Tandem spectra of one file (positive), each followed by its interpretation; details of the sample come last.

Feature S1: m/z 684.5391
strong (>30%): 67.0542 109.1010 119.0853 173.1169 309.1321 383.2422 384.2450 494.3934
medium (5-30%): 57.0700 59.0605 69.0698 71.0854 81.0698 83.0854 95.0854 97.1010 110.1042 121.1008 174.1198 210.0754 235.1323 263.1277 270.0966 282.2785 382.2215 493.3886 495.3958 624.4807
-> Ion formula probably C39H74NO8+. Retention time: 9.9 min.
Peak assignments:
- m/z 624.4807 C36H66NO7+
- m/z 493.3886 C30H53O5+
- m/z 383.2422 C21H35O6+
- m/z 309.1321 C16H21O6+
- m/z 282.2785 C18H36NO+
- m/z 270.0966 C12H16NO6+
- m/z 263.1277 C15H19O4+
- m/z 235.1323 C14H19O3+
- m/z 210.0754 C10H12NO4+
- m/z 173.1169 C9H17O3+
- m/z 121.1008 C9H13+
- m/z 119.0853 C9H11+
- m/z 109.1010 C8H13+
- m/z 97.1010 C7H13+
- m/z 95.0854 C7H11+
- m/z 83.0854 C6H11+
- m/z 81.0698 C6H9+
- m/z 71.0854 C5H11+
- m/z 69.0698 C5H9+
- m/z 67.0542 C5H7+
- m/z 57.0700 C4H9+

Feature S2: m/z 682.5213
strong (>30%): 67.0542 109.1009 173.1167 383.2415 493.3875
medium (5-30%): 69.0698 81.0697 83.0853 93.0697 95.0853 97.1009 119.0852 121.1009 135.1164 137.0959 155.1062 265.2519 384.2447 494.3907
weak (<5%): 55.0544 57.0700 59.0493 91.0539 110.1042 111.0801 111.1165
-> Ion formula probably C39H72NO8+. Retention time: 9.9 min.
Peak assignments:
- m/z 493.3875 C30H53O5+
- m/z 383.2415 C21H35O6+
- m/z 265.2519 C18H33O+
- m/z 173.1167 C9H17O3+
- m/z 155.1062 C9H15O2+
- m/z 137.0959 C9H13O+
- m/z 135.1164 C10H15+
- m/z 121.1009 C9H13+
- m/z 119.0852 C9H11+
- m/z 111.0801 C7H11O+
- m/z 109.1009 C8H13+
- m/z 97.1009 C7H13+
- m/z 95.0853 C7H11+
- m/z 93.0697 C7H9+
- m/z 83.0853 C6H11+
- m/z 81.0697 C6H9+
- m/z 69.0698 C5H9+
- m/z 67.0542 C5H7+
- m/z 55.0544 C4H7+

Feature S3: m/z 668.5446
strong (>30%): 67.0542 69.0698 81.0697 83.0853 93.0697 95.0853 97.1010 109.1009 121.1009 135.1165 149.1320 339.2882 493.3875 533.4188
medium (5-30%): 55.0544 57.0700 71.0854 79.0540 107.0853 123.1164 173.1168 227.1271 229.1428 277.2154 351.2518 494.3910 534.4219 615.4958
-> Ion formula probably C39H74NO7+. Retention time: 9.8 min.
Peak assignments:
- m/z 615.4958 C39H67O5+
- m/z 493.3875 C30H53O5+
- m/z 351.2518 C21H35O4+
- m/z 339.2882 C21H39O3+
- m/z 277.2154 C18H29O2+
- m/z 229.1428 C12H21O4+
- m/z 227.1271 C12H19O4+
- m/z 173.1168 C9H17O3+
- m/z 149.1320 C11H17+
- m/z 135.1165 C10H15+
- m/z 123.1164 C9H15+
- m/z 121.1009 C9H13+
- m/z 109.1009 C8H13+
- m/z 107.0853 C8H11+
- m/z 97.1010 C7H13+
- m/z 95.0853 C7H11+
- m/z 93.0697 C7H9+
- m/z 83.0853 C6H11+
- m/z 81.0697 C6H9+
- m/z 79.0540 C6H7+
- m/z 71.0854 C5H11+
- m/z 69.0698 C5H9+
- m/z 67.0542 C5H7+
- m/z 57.0700 C4H9+
- m/z 55.0544 C4H7+

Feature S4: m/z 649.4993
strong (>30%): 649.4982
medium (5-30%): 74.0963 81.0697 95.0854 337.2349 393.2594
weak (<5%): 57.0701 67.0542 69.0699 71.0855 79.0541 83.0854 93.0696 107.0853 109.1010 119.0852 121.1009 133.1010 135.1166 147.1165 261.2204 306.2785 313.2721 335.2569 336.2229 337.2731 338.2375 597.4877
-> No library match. No formula scored well. Small ions: 147.1165 C11H15+, 135.1166 C10H15+, 133.1010 C10H13+, 121.1009 C9H13+, 119.0852 C9H11+, 109.1010 C8H13+, 107.0853 C8H11+, 95.0854 C7H11+, 93.0696 C7H9+, 83.0854 C6H11+, 81.0697 C6H9+, 79.0541 C6H7+, 74.0963 C4H12N+, 71.0855 C5H11+, 69.0699 C5H9+, 67.0542 C5H7+, 57.0701 C4H9+. Retention time: 9.8 min.

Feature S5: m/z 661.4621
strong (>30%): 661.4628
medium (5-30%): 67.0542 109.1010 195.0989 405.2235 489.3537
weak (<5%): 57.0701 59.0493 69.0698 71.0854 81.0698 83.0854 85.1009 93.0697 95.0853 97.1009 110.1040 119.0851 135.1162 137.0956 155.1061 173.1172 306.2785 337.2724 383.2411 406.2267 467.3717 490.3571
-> Ion formula probably C37H66NaO8+. Retention time: 9.9 min.
Peak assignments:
- m/z 661.4628 C37H66NaO8+ precursor
- m/z 489.3537 C28H50NaO5+
- m/z 467.3717 C28H51O5+
- m/z 405.2235 C21H34NaO6+
- m/z 383.2411 C21H35O6+
- m/z 195.0989 C9H16NaO3+
- m/z 173.1172 C9H17O3+
- m/z 155.1061 C9H15O2+
- m/z 119.0851 C9H11+
- m/z 109.1010 C8H13+
- m/z 97.1009 C7H13+
- m/z 95.0853 C7H11+
- m/z 93.0697 C7H9+
- m/z 85.1009 C6H13+
- m/z 83.0854 C6H11+
- m/z 81.0698 C6H9+
- m/z 71.0854 C5H11+
- m/z 69.0698 C5H9+
- m/z 67.0542 C5H7+
- m/z 59.0493 C3H7O+
- m/z 57.0701 C4H9+

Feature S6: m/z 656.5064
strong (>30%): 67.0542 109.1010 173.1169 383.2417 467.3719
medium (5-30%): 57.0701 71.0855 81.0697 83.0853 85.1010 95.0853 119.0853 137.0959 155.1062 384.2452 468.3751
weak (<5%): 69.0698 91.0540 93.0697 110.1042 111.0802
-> Ion C37H70NO8+, likely [M+NH4]+ of C37H66O8; structure open. Class: Glycerolipids. Retention time: 9.8 min.
Peak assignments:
- m/z 467.3719 C28H51O5+
- m/z 383.2417 C21H35O6+
- m/z 173.1169 C9H17O3+
- m/z 155.1062 C9H15O2+
- m/z 137.0959 C9H13O+
- m/z 119.0853 C9H11+
- m/z 109.1010 C8H13+
- m/z 95.0853 C7H11+
- m/z 85.1010 C6H13+
- m/z 83.0853 C6H11+
- m/z 81.0697 C6H9+
- m/z 71.0855 C5H11+
- m/z 67.0542 C5H7+
- m/z 57.0701 C4H9+

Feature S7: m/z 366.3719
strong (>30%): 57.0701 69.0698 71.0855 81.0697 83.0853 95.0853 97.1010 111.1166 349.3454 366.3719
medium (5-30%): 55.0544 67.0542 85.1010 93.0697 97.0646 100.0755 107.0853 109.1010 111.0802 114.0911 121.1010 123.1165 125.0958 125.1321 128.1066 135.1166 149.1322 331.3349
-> Ion C24H48NO+, likely [M+H]+ of C24H47NO; structure open. Retention time: 9.8 min.
Peak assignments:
- m/z 366.3719 C24H48NO+ precursor
- m/z 349.3454 C24H45O+
- m/z 331.3349 C24H43+
- m/z 149.1322 C11H17+
- m/z 135.1166 C10H15+
- m/z 128.1066 C7H14NO+
- m/z 125.1321 C9H17+
- m/z 125.0958 C8H13O+
- m/z 123.1165 C9H15+
- m/z 121.1010 C9H13+
- m/z 114.0911 C6H12NO+
- m/z 111.1166 C8H15+
- m/z 111.0802 C7H11O+
- m/z 109.1010 C8H13+
- m/z 107.0853 C8H11+
- m/z 100.0755 C5H10NO+
- m/z 97.1010 C7H13+
- m/z 97.0646 C6H9O+
- m/z 95.0853 C7H11+
- m/z 93.0697 C7H9+
- m/z 85.1010 C6H13+
- m/z 83.0853 C6H11+
- m/z 81.0697 C6H9+
- m/z 71.0855 C5H11+
- m/z 69.0698 C5H9+
- m/z 67.0542 C5H7+
- m/z 57.0701 C4H9+
- m/z 55.0544 C4H7+

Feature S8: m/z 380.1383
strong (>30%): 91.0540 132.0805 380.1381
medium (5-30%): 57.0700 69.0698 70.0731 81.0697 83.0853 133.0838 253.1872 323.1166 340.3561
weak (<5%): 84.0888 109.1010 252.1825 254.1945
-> Likely Benzomalvin B, CN1C(=O)c2ccccc2-n2c(nc3ccccc3c2=O)C1=Cc1ccccc1 or a close isomer (C24H17N3O2, [M+H]+). Retention time: 9.9 min.
Peak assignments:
- m/z 380.1381 C24H18N3O2+ precursor
- m/z 323.1166 C22H15N2O+
- m/z 132.0805 C9H10N+
- m/z 91.0540 C7H7+
- m/z 81.0697 C6H9+
Ranked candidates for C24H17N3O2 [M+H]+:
- Benzomalvin B, CN1C(=O)c2ccccc2-n2c(nc3ccccc3c2=O)C1=Cc1ccccc1 (0.34)
- not listed (0.66)

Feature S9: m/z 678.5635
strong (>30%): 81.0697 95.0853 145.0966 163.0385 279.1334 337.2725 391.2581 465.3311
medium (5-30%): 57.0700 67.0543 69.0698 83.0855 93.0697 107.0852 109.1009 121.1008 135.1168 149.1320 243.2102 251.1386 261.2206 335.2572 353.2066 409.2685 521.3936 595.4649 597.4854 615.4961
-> Ion formula probably C41H76NO6+. This scan alone may not settle the call. Retention time: 9.9 min.
Peak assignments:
- m/z 615.4961 C39H67O5+
- m/z 597.4854 C39H65O4+
- m/z 337.2725 C21H37O3+
- m/z 335.2572 C21H35O3+
- m/z 261.2206 C18H29O+
- m/z 243.2102 C18H27+
- m/z 163.0385 C9H7O3+
- m/z 149.1320 C11H17+
- m/z 135.1168 C10H15+
- m/z 121.1008 C9H13+
- m/z 109.1009 C8H13+
- m/z 107.0852 C8H11+
- m/z 95.0853 C7H11+
- m/z 93.0697 C7H9+
- m/z 83.0855 C6H11+
- m/z 81.0697 C6H9+
- m/z 69.0698 C5H9+
- m/z 67.0543 C5H7+
- m/z 57.0700 C4H9+

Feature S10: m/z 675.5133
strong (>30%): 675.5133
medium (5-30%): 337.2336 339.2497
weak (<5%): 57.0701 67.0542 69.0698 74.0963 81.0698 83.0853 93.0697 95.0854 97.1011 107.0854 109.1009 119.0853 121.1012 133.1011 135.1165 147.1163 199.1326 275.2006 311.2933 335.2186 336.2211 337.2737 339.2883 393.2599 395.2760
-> Ion formula probably C39H72NaO7+. Retention time: 9.8 min.
Peak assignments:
- m/z 675.5133 C39H72NaO7+ precursor
- m/z 395.2760 C21H40NaO5+
- m/z 393.2599 C21H38NaO5+
- m/z 339.2883 C21H39O3+
- m/z 339.2497 C18H36NaO4+
- m/z 337.2737 C21H37O3+
- m/z 337.2336 C18H34NaO4+
- m/z 335.2186 C18H32NaO4+
- m/z 311.2933 C20H39O2+
- m/z 275.2006 C18H27O2+
- m/z 199.1326 C11H19O3+
- m/z 147.1163 C11H15+
- m/z 135.1165 C10H15+
- m/z 133.1011 C10H13+
- m/z 121.1012 C9H13+
- m/z 119.0853 C9H11+
- m/z 109.1009 C8H13+
- m/z 107.0854 C8H11+
- m/z 97.1011 C7H13+
- m/z 95.0854 C7H11+
- m/z 93.0697 C7H9+
- m/z 83.0853 C6H11+
- m/z 81.0698 C6H9+
- m/z 69.0698 C5H9+
- m/z 67.0542 C5H7+
- m/z 57.0701 C4H9+

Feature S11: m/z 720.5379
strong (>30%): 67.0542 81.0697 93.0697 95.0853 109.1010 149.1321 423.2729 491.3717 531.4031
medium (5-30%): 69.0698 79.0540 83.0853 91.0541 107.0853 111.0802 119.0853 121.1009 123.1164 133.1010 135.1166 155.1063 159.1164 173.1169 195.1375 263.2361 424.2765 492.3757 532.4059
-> Ion C42H74NO8+, likely [M+NH4]+ of C42H70O8; structure open. Retention time: 9.9 min.
Peak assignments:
- m/z 531.4031 C33H55O5+
- m/z 491.3717 C30H51O5+
- m/z 423.2729 C24H39O6+
- m/z 263.2361 C18H31O+
- m/z 195.1375 C12H19O2+
- m/z 173.1169 C9H17O3+
- m/z 159.1164 C12H15+
- m/z 155.1063 C9H15O2+
- m/z 149.1321 C11H17+
- m/z 135.1166 C10H15+
- m/z 133.1010 C10H13+
- m/z 123.1164 C9H15+
- m/z 121.1009 C9H13+
- m/z 119.0853 C9H11+
- m/z 111.0802 C7H11O+
- m/z 109.1010 C8H13+
- m/z 107.0853 C8H11+
- m/z 95.0853 C7H11+
- m/z 93.0697 C7H9+
- m/z 91.0541 C7H7+
- m/z 83.0853 C6H11+
- m/z 81.0697 C6H9+
- m/z 79.0540 C6H7+
- m/z 69.0698 C5H9+
- m/z 67.0542 C5H7+

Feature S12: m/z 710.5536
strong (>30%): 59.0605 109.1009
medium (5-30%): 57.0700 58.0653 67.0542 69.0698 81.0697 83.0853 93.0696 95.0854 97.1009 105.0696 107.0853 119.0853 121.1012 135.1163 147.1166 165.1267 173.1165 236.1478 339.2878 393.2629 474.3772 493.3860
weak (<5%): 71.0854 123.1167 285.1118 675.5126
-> Ion formula probably C41H76NO8+. Another ion of the same compound would help confirm this. Retention time: 9.9 min.
Peak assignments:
- m/z 493.3860 C30H53O5+
- m/z 474.3772 C26H52NO6+
- m/z 393.2629 C23H37O5+
- m/z 339.2878 C21H39O3+
- m/z 236.1478 C10H22NO5+
- m/z 173.1165 C9H17O3+
- m/z 165.1267 C11H17O+
- m/z 147.1166 C11H15+
- m/z 135.1163 C10H15+
- m/z 121.1012 C9H13+
- m/z 119.0853 C9H11+
- m/z 109.1009 C8H13+
- m/z 107.0853 C8H11+
- m/z 105.0696 C8H9+
- m/z 97.1009 C7H13+
- m/z 95.0854 C7H11+
- m/z 93.0696 C7H9+
- m/z 83.0853 C6H11+
- m/z 81.0697 C6H9+
- m/z 69.0698 C5H9+
- m/z 67.0542 C5H7+
- m/z 58.0653 C3H8N+
- m/z 57.0700 C4H9+

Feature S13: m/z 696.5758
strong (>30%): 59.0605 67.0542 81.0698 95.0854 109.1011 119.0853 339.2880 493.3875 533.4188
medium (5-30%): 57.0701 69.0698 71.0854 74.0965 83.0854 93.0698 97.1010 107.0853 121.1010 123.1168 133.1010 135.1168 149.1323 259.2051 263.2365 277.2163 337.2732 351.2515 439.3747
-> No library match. No formula scored well. Small ions: 149.1323 C11H17+, 135.1168 C10H15+, 133.1010 C10H13+, 123.1168 C9H15+, 121.1010 C9H13+, 119.0853 C9H11+, 109.1011 C8H13+, 107.0853 C8H11+, 97.1010 C7H13+, 95.0854 C7H11+, 93.0698 C7H9+, 83.0854 C6H11+, 81.0698 C6H9+, 74.0965 C4H12N+, 71.0854 C5H11+, 69.0698 C5H9+, 67.0542 C5H7+, 59.0605 C2H7N2+, 57.0701 C4H9+. Retention time: 9.8 min.

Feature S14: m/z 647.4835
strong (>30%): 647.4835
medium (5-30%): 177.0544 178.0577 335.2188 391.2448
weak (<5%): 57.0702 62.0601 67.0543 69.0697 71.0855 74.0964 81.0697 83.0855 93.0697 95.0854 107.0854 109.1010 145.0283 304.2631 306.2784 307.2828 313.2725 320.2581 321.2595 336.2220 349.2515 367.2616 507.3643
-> Ion formula probably C37H68NaO7+. Retention time: 9.8 min.
Peak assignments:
- m/z 647.4835 C37H68NaO7+ precursor
- m/z 507.3643 C28H52NaO6+
- m/z 391.2448 C21H36NaO5+
- m/z 349.2515 C25H33O+
- m/z 335.2188 C18H32NaO4+
- m/z 313.2725 C19H37O3+
- m/z 177.0544 C10H9O3+
- m/z 145.0283 C9H5O2+
- m/z 109.1010 C8H13+
- m/z 107.0854 C8H11+
- m/z 95.0854 C7H11+
- m/z 93.0697 C7H9+
- m/z 83.0855 C6H11+
- m/z 81.0697 C6H9+
- m/z 71.0855 C5H11+
- m/z 69.0697 C5H9+
- m/z 67.0543 C5H7+
- m/z 57.0702 C4H9+

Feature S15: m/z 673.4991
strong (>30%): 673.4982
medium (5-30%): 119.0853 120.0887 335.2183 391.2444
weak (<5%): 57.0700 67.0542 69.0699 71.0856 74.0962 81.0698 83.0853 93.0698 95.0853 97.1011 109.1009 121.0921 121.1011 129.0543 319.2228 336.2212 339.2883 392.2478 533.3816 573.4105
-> Ion formula probably C39H70NaO7+. Retention time: 9.9 min.
Peak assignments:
- m/z 673.4982 C39H70NaO7+ precursor
- m/z 391.2444 C21H36NaO5+
- m/z 339.2883 C21H39O3+
- m/z 335.2183 C18H32NaO4+
- m/z 119.0853 C9H11+
- m/z 109.1009 C8H13+
- m/z 97.1011 C7H13+
- m/z 95.0853 C7H11+
- m/z 83.0853 C6H11+
- m/z 81.0698 C6H9+
- m/z 69.0699 C5H9+
- m/z 67.0542 C5H7+
- m/z 57.0700 C4H9+

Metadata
Organism or sample type: Alternaria
Acquired on: Q Exactive
Study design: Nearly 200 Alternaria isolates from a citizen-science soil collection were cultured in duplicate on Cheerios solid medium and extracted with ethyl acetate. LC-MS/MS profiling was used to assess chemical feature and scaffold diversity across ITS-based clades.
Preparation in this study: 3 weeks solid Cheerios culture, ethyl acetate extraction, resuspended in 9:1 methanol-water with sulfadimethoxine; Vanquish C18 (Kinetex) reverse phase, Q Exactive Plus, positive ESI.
Run details: extract: ethyl acetate; method: C18 reverse phase, positive ESI, Q Exactive; material: fungal culture extract; time: 3 weeks
Title: Chemical and Genetic Fungal Diversity
